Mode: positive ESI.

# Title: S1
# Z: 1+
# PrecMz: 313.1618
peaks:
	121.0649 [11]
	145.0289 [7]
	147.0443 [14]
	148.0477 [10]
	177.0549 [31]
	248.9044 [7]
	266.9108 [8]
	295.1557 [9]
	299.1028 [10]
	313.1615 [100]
Tentative composition C14H26NaO6+. This scan alone may not settle the call. tR 207 s.

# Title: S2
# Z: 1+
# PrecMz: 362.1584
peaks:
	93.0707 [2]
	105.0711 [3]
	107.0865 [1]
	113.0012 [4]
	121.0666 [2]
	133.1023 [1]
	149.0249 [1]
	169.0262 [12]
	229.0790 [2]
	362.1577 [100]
By mass alone: 93.0707 C7H9+. tR 208 s.

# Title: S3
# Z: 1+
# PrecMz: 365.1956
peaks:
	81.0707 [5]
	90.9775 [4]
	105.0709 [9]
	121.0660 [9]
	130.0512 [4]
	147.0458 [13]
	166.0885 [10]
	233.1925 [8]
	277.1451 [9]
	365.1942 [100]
Tentative composition C20H29O6+. tR 208 s.

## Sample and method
Source: Zea mays with Bacillus subtilis
MS platform: Q-Exactive
Preparation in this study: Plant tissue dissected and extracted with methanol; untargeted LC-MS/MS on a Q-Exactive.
Material: corn plant tissue
Treatment: Bacillus subtilis inoculation
Extract: methanol
Data set: Corn-Bacillus Interaction V
